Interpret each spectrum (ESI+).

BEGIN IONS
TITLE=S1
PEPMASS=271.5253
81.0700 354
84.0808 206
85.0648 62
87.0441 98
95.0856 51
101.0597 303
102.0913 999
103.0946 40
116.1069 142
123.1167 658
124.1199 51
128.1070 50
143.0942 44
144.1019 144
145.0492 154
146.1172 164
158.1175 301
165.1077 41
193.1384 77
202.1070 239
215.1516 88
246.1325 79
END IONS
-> Not annotated. RT 2.0 min.

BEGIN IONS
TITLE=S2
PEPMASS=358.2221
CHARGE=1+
81.0700 91 C6H9+
84.0809 28
87.0441 413 C4H7O2+
104.0703 36
115.0388 55 C5H7O3+
123.1167 261 C9H15+
144.1018 999 C7H14NO2+
170.1174 40
358.2223 414 precursor
END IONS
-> C18H32NO6+; most likely C18H31NO6 as [M+H]+. No structure assigned. Confidence 0.71. RT 2.0 min.

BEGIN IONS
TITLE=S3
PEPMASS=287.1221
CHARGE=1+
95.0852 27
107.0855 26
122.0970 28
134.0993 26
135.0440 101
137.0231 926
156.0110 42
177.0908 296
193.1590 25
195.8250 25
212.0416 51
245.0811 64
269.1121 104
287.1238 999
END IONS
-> Ranked ion formulas (unconfirmed): C12H19N2O6+ (75% of fragment height). If right, neutral C12H18N2O6, [M+H]+. Assuming C12H19N2O6+: fragments: 269.1121 C12H17N2O5+, 177.0908 C11H13O2+, 137.0231 C7H5O3+, 135.0440 C8H7O2+. Losses from the precursor: H2O to 269.1121. RT 3.4 min.

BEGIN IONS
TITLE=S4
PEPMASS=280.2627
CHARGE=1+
81.0700 112 C6H9+
83.0856 87 C6H11+
90.9765 74
109.1007 73 C8H13+
137.9465 53
145.9420 49
250.2529 100 C17H32N+ loss of CH2O
280.2631 999 precursor
END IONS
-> Tentatively the lipid FA 18:2 amide (C18H33NO, [M+H]+). Confidence 0.61. RT 4.4 min.

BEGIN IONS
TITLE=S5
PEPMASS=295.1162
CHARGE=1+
90.9765 483
97.0283 59 C5H5O2+
107.0855 44 C8H11+
127.0391 36
133.0647 999 C9H9O+
151.0750 47 C9H11O2+
158.9643 117
226.9519 20
277.2163 22
END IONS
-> Best ion formula, uncertain: C15H19O6+. A better scan would help confirm this. Confidence 0.89. RT 4.5 min.

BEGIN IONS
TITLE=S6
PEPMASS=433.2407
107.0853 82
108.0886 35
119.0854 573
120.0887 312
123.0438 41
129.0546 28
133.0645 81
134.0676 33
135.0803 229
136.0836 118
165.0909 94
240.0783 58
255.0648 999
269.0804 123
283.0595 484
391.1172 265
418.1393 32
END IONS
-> By mass alone: 119.0854 C9H11+, 107.0853 C8H11+. RT 4.6 min.

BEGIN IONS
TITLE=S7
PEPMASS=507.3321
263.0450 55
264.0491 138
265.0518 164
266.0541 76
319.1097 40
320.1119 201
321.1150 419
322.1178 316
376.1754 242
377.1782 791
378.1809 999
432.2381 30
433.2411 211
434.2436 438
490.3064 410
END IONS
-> Best ion formula, uncertain: C27H48NaO7+. This ion alone may not settle the call. Some main peaks are unassigned, so the spectrum may be mixed. RT 5.9 min.

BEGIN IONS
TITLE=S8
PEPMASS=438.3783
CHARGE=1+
89.0597 999
107.0702 32
133.0858 608
151.0965 58 C6H15O4+
177.1122 84
195.1222 39
239.1488 524 C10H23O6+
END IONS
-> C23H52NO6+; most likely C23H48O6 as [M+NH4]+. No structure assigned. Confidence 0.89. RT 6.0 min.
Ranked candidates for C23H48O6 [M+NH4]+: 2-[2-[2-[2-(2-tridecoxyethoxy)ethoxy]ethoxy]ethoxy]ethanol, CCCCCCCCCCCCCOCCOCCOCCOCCOCCO (0.20); CCCCCCCCCCCC(C)OCCOCCOCCOCCOCCO (in silico) (0.11); none of these (0.69)

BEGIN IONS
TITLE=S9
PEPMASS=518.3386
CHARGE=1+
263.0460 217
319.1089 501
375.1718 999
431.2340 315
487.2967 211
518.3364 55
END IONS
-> Ranked ion formulas (unconfirmed): C30H49NO4P+ (97% of fragment height). Losses from the precursor: CH5N to 487.2967. RT 6.8 min.

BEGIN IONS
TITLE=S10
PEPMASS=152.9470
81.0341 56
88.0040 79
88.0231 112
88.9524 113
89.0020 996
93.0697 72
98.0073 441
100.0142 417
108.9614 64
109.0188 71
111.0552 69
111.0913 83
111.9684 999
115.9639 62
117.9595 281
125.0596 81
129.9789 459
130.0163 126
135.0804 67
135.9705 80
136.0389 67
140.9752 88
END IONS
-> No confident match or formula. RT 10.0 min.

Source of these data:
Organism or sample type: Homo sapiens
MS platform: Q Exactive
Sample: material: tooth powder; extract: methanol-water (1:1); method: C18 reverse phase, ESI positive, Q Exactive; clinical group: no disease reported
Study: phase2 1000 teeth
